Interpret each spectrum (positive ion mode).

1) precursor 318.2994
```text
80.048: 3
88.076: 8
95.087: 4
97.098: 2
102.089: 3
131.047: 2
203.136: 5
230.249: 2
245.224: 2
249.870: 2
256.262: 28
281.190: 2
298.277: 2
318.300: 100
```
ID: Likely formula C18H39NO3 ([M+H]+, ion C18H40NO3+). Class: Organonitrogen compounds. (p = 0.86). Observed at 224 s.
Peaks:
  318.300: precursor
  256.262: C16H34NO+ (loss of C2H6O2)
  230.249: C14H32NO+ (loss of C4H8O2)
  88.076: C4H10NO+

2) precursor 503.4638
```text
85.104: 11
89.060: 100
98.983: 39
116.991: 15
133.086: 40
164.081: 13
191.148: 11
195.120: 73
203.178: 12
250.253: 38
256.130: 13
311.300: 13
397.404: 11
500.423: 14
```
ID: Fragments with one fitting formula: 133.086 C6H13O3+, 89.060 C4H9O2+. Observed at 511 s.

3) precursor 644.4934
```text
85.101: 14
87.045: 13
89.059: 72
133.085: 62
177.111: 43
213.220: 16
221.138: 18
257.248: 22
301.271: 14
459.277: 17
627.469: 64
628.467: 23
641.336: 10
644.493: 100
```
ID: Likely formula C32H66O11 ([M+NH4]+, ion C32H70NO11+). Class: Organooxygen compounds. A better scan would help confirm this. (p = 0.90). Observed at 274 s.
Chance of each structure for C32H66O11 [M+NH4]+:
  0.42 CCCCCCCCCCCCOCCOCCOCCOCCOCCOCCOCCOCCOCCOCCO
  0.58 something else
Peaks:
  644.493: precursor
  627.469: C32H67O11+ (loss of NH3)
  459.277: C20H43O11+
  301.271: C18H37O3+
  257.248: C16H33O2+
  221.138: C10H21O5+
  213.220: C14H29O+
  177.111: C8H17O4+
  133.085: C6H13O3+
  89.059: C4H9O2+
  87.045: C4H7O2+
  85.101: C6H13+

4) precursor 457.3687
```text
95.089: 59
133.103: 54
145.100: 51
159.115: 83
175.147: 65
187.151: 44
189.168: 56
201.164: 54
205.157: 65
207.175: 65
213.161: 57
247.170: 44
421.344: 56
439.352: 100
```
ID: Tentative composition C30H49O3+. Some main peaks are unassigned, so the spectrum may be mixed. Observed at 234 s.

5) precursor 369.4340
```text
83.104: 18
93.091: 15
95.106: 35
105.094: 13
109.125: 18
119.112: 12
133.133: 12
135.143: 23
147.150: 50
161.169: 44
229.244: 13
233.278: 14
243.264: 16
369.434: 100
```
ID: Fragments with one fitting formula: 147.150 C7H19N2O+, 133.133 C6H17N2O+. Observed at 550 s.

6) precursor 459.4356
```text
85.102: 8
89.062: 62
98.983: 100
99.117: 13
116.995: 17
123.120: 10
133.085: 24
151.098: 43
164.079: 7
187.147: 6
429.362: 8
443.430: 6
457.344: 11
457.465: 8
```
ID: Fragments with one fitting formula: 99.117 C7H15+. Observed at 520 s.

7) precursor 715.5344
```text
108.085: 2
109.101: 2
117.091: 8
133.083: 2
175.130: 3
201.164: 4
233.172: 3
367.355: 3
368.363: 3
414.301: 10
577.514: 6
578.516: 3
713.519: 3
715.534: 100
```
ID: Tentative composition C38H76NaO10+. This ion alone may not settle the call. Observed at 459 s.

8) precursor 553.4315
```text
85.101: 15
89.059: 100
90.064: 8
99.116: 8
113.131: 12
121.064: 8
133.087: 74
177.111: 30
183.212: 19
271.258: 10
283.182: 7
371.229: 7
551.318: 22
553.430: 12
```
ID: Likely formula C29H60O9 ([M+H]+, ion C29H61O9+). Class: Organooxygen compounds. A better scan would help confirm this. (p = 0.90). Observed at 300 s.
Chance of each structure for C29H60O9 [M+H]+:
  0.32 CCCCCCCCCCCCCOCCOCCOCCOCCOCCOCCOCCOCCO
  0.04 CC(C)CCCCCCCCCCOCCOCCOCCOCCOCCOCCOCCOCCO
  0.64 something else
Peaks:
  553.430: precursor
  177.111: C8H17O4+
  121.064: C8H9O+
  113.131: C8H17+
  99.116: C7H15+
  89.059: C4H9O2+
  85.101: C6H13+

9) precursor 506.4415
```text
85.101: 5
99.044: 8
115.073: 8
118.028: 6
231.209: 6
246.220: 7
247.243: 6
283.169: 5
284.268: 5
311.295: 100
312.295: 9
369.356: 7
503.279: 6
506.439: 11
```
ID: Fragments with one fitting formula: 85.101 C6H13+. Candidate ion formulas, none certain: C28H60NO6+, score 0.14. Observed at 404 s.

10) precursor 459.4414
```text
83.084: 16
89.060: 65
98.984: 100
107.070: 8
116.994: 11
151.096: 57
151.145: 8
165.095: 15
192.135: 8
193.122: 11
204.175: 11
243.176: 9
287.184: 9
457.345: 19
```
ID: Tentative composition C28H59O4+. Observed at 521 s.

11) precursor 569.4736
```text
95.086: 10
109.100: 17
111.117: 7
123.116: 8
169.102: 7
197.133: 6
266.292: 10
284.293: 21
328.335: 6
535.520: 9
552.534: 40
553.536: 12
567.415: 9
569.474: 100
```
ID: Fragments with one fitting formula: 123.116 C9H15+, 111.117 C8H15+, 95.086 C7H11+. Observed at 504 s.

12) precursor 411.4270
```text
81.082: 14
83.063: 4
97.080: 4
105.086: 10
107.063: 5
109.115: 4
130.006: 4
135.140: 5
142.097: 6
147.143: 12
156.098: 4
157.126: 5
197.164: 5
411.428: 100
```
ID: Unknown. Observed at 549 s.

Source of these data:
Source: Homo sapiens
Acquired on: maXis
Material: feces (swab extract)
Extract: 90% ethanol
Method: RP C18 LC-MS/MS positive, maXis qTOF
Data set: AMG 500 antibiotics 09222016
Accession: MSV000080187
